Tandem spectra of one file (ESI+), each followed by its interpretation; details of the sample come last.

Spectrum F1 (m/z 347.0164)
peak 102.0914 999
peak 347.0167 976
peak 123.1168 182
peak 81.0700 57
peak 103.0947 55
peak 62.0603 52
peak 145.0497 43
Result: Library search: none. Formula: undetermined. Fragments with one fitting formula: 123.1168 C9H15+, 102.0914 C5H12NO+, 81.0700 C6H9+, 62.0603 C2H8NO+. tR 1.0 min.

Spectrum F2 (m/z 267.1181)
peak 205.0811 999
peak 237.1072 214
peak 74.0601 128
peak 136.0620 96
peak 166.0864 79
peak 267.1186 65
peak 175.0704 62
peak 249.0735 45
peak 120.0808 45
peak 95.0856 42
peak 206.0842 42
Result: Ion C8H16N6NaO3+, likely [M+Na]+ of C8H16N6O3; structure open. A better scan would help confirm this. tR 1.0 min.
Fragment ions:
  267.1186 C8H16N6NaO3+ precursor
  237.1072 C7H14N6NaO2+
  205.0811 C6H10N6NaO+
  136.0620 C5H6N5+
  74.0601 C3H8NO+
Ranked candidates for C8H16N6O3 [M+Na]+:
  COCN(COC)c1nc(N)nc(NCO)n1, p=29%
  COCNc1nc(NCO)nc(NCOC)n1, p=6%
  COCNc1nc(N)nc(N(CO)COC)n1, p=3%
  not listed, p=62%

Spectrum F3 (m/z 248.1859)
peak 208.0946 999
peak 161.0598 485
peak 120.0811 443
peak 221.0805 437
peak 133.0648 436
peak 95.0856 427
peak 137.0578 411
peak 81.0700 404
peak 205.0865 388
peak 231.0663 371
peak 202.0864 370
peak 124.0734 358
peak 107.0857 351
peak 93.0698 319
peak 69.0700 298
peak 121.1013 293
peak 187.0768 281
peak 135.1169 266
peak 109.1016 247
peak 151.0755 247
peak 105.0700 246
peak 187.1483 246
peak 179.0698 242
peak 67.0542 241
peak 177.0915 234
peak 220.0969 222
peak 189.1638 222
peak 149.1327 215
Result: Best ion formula, uncertain: C12H26NO4+. A better scan would help confirm this. tR 1.0 min.

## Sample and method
Instrument: Q Exactive
Preparation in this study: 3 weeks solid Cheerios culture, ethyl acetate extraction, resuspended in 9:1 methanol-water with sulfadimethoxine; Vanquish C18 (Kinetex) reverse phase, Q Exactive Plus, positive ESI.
Run type: pooled QC
Method: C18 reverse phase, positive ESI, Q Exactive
Dataset: Chemical and Genetic Fungal Diversity
Keywords: LCMS, ALTERNARIA
MassIVE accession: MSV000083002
